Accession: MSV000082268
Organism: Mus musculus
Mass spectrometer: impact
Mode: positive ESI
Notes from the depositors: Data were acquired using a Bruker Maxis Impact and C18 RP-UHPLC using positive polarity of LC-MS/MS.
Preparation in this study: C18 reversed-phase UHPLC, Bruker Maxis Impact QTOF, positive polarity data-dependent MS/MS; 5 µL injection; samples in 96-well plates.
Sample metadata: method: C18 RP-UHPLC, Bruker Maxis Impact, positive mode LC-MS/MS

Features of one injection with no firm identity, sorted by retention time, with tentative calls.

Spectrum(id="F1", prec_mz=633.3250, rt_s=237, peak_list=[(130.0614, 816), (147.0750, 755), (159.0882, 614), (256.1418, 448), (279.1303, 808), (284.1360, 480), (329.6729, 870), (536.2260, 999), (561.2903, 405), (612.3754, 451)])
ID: Tentative composition C33H46N4NaO7+. This ion alone may not settle the call. Estimated probability 0.62.
Peak formulas, by exact mass: 147.0750: C5H11N2O3+; 284.1360: C14H19N3NaO2+

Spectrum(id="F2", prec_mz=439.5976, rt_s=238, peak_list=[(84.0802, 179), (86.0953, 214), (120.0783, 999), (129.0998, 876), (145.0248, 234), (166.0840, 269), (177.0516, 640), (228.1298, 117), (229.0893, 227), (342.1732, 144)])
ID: By mass alone: 86.0953 C5H12N+, 84.0802 C5H10N+. Commonly read as 86.0953 (leucine or isoleucine immonium), 84.0802 (lysine or pipecolate immonium), though other structures fit. No confident formula. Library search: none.

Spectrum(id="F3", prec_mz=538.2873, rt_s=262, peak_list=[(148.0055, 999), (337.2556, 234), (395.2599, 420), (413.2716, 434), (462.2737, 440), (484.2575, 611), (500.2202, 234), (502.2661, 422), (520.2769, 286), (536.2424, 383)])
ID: Mass differences fit H2O to 520.2769, 2 H2O to 502.2661. No confident formula. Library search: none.

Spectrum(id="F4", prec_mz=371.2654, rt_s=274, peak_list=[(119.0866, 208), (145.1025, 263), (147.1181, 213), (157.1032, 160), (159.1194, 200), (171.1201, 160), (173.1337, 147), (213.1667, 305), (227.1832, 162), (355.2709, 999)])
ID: No confident formula. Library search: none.

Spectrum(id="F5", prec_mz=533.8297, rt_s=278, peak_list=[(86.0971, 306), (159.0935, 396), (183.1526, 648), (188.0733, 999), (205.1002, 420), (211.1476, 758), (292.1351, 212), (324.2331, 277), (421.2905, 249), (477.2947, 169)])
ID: By mass alone: 86.0971 C5H12N+. Commonly read as 86.0971 (leucine or isoleucine immonium), though other structures fit. No confident formula. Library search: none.

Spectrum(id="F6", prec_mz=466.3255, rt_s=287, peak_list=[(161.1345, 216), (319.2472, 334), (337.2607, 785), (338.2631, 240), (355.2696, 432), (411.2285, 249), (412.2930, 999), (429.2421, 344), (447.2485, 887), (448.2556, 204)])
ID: Mass differences fit 3 H2O to 412.2930. No confident formula. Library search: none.

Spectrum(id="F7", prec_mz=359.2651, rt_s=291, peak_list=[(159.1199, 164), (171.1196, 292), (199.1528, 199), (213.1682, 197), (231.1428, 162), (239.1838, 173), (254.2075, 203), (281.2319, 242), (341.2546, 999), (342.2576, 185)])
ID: Mass differences fit H2O to 341.2546. Formula candidates: C17H35N4O4+, score 0.27. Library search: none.

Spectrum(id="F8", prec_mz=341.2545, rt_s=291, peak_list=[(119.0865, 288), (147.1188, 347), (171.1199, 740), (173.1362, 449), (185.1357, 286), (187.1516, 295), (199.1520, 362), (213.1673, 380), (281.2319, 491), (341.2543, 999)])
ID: Mass differences fit C2H4O2 to 281.2319. No confident formula. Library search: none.

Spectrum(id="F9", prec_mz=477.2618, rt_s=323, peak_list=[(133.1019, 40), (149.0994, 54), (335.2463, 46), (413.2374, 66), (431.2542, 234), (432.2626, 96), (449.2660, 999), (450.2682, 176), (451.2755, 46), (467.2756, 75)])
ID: Mass differences fit CO to 449.2660, CH2O2 to 431.2542. Formula candidates: C25H37N2O7+, score 0.19. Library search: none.

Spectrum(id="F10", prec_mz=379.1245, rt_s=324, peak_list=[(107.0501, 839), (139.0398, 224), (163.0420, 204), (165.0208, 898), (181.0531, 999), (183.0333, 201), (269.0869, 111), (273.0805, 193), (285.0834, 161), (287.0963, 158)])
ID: By mass alone: 107.0501 C7H7O+. Formula candidates: C19H18F3N2O3+, score 0.22. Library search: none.

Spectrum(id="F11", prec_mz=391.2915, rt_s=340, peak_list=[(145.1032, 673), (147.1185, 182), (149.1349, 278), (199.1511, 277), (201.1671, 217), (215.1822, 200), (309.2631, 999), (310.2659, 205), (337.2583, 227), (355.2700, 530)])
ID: Mass differences fit 2 H2O to 355.2700, 3 H2O to 337.2583. No confident formula. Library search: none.

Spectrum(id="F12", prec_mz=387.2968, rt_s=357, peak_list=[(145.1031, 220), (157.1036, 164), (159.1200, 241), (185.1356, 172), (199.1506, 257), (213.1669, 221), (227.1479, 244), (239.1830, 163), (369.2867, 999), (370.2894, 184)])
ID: Mass differences fit H2O to 369.2867. Formula candidates: C19H39N4O4+, score 0.21. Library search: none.

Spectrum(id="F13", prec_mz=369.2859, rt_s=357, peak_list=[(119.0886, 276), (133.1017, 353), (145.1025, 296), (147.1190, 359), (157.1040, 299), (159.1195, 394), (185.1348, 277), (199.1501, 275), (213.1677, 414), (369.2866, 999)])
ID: By mass alone: 133.1017 C10H13+. No confident formula. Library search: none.

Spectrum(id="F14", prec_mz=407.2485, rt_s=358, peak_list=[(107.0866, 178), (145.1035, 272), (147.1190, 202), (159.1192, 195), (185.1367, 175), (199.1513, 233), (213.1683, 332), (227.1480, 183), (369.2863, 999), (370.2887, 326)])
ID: No confident formula. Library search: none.

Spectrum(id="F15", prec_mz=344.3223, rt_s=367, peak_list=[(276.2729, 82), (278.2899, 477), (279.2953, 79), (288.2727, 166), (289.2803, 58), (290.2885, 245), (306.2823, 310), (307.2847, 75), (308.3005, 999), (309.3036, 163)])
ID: Mass differences fit 2 H2O to 308.3005, 3 H2O to 290.2885. No confident formula. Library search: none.
